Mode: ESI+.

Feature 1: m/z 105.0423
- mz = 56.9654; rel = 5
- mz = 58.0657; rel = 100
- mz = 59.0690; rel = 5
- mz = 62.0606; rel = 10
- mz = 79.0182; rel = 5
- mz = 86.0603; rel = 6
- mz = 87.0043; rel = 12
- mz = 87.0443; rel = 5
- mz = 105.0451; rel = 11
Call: Ion formula probably C4H6N2Na+. Another ion of the same compound would help confirm this. Much of the strong signal is not assigned to this ion. RT = 0.4 min

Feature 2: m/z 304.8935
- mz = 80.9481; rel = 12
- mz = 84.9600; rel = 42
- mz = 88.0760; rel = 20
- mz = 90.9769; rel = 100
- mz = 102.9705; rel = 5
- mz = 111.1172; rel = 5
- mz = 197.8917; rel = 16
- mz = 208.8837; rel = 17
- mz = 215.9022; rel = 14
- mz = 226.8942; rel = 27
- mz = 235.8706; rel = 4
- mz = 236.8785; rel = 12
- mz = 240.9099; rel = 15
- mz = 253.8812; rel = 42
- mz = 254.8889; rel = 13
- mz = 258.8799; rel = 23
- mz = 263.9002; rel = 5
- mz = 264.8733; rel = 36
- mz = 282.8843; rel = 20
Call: Reads as inorganic or metal-containing ion. Estimated probability 0.80. RT = 0.2 min

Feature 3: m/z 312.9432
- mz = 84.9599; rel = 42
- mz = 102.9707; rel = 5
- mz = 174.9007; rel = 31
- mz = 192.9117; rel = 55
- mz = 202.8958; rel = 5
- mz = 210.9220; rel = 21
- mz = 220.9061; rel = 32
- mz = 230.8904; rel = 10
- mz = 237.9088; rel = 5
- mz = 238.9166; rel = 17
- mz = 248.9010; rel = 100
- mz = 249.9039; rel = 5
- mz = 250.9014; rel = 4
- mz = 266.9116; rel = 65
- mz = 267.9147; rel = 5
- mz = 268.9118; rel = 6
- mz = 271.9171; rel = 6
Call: Reads as inorganic or metal-containing ion. Estimated probability 0.80. RT = 0.3 min

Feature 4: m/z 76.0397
- mz = 58.0293; rel = 42; ann = C2H4NO+ (loss of H2O)
- mz = 58.0657; rel = 17
- mz = 60.0449; rel = 9
- mz = 76.0397; rel = 100; ann = precursor
Call: Ion C2H6NO2+, likely [M+H]+ of C2H5NO2; structure open. Class: Carboxylic acids and derivatives. Estimated probability 0.99. RT = 0.4 min.
Possible structures for C2H5NO2 [M+H]+ (probability): 45% Glycine, NCC(=O)O; 55% none of these

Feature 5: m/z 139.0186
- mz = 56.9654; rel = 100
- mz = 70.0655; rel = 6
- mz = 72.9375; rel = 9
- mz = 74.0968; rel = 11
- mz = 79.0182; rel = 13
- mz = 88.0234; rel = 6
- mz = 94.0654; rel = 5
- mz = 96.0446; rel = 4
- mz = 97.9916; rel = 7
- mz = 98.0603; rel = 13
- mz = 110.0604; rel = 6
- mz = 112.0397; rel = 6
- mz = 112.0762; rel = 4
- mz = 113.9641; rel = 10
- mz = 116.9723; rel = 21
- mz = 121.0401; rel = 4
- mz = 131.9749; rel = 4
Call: Reads as inorganic or metal-containing ion. This scan alone may not settle the call. Estimated probability 0.72. RT = 0.3 min

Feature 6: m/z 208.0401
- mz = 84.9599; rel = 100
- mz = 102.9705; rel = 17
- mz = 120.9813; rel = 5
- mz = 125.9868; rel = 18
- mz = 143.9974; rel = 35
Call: Probably not a sample metabolite as such: calcium adduct ion, CaC7H10N3O2+. Estimated probability 0.80. RT = 0.3 min

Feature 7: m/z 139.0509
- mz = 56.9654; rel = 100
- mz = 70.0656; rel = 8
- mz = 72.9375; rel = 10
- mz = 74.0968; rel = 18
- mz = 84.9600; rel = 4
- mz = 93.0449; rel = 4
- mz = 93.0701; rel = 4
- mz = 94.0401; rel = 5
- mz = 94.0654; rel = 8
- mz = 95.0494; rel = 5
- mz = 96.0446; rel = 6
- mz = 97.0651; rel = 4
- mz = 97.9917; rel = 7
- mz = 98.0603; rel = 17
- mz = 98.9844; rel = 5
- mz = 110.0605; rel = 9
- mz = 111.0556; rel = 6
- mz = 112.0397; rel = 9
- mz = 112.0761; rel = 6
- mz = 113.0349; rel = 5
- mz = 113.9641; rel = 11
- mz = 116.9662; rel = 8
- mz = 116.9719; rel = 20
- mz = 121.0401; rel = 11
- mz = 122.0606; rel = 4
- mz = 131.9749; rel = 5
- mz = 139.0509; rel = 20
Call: Ion formula probably C6H7N2O2+. This scan alone may not settle the call. Much of the strong signal is not assigned to this ion. RT = 0.4 min

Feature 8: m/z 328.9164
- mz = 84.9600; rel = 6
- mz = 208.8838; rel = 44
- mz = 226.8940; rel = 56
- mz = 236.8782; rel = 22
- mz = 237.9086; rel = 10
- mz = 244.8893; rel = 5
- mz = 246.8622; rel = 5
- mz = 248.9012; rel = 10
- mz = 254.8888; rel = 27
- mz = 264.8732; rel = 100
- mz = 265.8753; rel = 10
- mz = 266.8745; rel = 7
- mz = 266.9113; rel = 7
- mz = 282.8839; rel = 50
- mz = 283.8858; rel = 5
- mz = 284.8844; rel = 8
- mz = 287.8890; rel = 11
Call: Reads as inorganic or metal-containing ion. Estimated probability 0.80. RT = 0.3 min

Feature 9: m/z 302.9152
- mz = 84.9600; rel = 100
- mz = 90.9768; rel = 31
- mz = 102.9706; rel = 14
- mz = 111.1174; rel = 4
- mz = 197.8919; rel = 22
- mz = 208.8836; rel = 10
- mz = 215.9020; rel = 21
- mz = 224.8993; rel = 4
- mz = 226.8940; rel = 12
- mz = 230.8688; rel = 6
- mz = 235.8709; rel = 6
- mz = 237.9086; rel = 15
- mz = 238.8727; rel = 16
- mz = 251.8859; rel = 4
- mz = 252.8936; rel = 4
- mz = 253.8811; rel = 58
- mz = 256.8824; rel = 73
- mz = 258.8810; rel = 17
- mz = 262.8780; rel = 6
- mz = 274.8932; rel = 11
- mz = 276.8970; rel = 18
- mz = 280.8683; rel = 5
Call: Reads as inorganic or metal-containing ion. Estimated probability 0.80. RT = 0.4 min

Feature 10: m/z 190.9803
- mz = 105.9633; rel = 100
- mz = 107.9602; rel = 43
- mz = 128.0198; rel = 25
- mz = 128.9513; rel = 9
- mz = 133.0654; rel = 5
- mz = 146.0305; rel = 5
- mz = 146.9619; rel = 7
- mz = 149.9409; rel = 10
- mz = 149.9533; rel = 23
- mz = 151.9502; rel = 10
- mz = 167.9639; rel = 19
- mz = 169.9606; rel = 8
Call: Reads as inorganic or metal-containing ion. This scan alone may not settle the call. Estimated probability 0.78. RT = 0.3 min

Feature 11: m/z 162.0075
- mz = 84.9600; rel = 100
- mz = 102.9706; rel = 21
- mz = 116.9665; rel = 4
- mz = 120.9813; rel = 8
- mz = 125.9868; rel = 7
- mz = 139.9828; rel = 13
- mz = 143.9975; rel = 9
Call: Reads as inorganic or metal-containing ion. Estimated probability 0.80. RT = 0.4 min

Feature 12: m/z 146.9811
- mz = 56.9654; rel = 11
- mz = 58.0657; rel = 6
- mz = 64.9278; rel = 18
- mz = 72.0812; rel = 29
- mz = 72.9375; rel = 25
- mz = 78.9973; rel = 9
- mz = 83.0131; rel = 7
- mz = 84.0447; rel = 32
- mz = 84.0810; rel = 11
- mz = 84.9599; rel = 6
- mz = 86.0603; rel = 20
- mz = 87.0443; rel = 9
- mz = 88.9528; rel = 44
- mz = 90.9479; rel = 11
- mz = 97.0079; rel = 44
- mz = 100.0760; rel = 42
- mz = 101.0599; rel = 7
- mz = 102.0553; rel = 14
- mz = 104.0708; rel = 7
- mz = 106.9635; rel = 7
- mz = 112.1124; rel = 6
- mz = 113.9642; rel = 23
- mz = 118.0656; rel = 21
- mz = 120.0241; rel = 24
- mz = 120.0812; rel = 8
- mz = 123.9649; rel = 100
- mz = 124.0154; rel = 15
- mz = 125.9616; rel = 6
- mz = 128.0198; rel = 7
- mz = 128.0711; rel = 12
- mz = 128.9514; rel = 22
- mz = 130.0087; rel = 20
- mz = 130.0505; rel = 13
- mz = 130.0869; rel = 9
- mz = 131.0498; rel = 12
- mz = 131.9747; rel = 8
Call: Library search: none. No confident formula. RT = 0.3 min

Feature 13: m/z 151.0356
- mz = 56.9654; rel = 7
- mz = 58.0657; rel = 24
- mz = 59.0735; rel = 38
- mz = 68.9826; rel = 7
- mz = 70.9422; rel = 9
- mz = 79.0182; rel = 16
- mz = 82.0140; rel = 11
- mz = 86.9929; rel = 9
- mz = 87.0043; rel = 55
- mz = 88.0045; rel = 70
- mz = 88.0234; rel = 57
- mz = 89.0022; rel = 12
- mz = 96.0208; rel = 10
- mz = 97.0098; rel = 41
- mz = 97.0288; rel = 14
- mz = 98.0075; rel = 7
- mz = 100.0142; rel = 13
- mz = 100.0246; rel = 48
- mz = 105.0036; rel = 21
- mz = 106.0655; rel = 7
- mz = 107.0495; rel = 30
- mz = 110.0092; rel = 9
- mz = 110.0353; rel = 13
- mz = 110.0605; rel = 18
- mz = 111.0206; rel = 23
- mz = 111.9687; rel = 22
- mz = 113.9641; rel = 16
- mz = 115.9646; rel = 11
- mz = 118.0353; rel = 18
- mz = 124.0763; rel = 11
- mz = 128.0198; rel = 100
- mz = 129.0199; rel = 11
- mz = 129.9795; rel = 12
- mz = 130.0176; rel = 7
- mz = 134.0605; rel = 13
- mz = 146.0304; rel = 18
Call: Probably not a sample metabolite as such: magnesium adduct ion, MgC5H7N2O2+. This scan alone may not settle the call. Estimated probability 0.77. RT = 0.3 min

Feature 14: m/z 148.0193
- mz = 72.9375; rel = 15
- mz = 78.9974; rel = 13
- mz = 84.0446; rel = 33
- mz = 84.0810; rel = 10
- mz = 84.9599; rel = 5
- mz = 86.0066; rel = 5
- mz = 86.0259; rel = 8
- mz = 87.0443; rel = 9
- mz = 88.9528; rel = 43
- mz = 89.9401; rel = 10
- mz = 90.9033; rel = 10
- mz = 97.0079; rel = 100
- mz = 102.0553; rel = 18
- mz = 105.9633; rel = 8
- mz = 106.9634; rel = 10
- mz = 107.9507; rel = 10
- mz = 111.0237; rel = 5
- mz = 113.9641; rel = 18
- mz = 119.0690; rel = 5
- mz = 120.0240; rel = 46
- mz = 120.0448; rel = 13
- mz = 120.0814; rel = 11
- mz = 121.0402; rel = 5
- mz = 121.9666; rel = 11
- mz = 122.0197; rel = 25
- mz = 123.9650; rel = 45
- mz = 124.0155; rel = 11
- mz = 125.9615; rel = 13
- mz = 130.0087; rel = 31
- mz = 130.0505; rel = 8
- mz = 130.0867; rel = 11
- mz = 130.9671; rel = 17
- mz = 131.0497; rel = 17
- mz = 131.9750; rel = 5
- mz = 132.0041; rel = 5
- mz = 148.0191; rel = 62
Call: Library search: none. No confident formula. Neutral losses: H2O to 130.0087, CO to 120.0240. Fragments with one fitting formula: 87.0443 C4H7O2+. RT = 0.4 min

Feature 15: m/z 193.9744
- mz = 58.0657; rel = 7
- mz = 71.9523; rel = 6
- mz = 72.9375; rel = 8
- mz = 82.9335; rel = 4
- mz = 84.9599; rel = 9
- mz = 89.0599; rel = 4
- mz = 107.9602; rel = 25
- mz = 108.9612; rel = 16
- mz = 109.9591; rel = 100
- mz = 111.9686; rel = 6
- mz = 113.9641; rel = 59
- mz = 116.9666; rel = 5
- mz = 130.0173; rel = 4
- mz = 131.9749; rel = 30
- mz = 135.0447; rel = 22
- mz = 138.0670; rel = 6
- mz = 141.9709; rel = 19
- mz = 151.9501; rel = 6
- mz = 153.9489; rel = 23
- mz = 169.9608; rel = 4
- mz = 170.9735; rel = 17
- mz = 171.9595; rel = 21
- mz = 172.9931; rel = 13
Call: Reads as inorganic or metal-containing ion. Estimated probability 0.80. RT = 0.3 min

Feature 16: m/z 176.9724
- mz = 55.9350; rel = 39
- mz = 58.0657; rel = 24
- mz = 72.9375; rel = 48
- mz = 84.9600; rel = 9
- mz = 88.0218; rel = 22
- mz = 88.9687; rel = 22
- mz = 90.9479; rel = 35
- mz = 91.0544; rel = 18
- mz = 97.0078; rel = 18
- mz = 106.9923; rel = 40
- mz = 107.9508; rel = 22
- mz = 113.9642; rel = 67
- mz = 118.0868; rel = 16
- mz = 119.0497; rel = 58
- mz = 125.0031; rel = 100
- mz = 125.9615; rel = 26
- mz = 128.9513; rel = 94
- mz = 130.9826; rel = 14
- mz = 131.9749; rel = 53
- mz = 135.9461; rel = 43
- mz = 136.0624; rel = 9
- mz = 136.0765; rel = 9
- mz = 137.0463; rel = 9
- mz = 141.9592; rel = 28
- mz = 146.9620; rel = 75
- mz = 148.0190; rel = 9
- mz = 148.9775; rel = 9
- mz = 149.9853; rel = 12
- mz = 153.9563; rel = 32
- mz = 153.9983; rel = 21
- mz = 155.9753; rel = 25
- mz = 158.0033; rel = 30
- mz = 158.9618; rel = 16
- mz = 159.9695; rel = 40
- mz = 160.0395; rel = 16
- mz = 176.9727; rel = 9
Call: Reads as inorganic or metal-containing ion. Estimated probability 0.80. RT = 0.4 min

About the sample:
MS platform: Q Exactive
Run type: blank
Method: blank injection
Title: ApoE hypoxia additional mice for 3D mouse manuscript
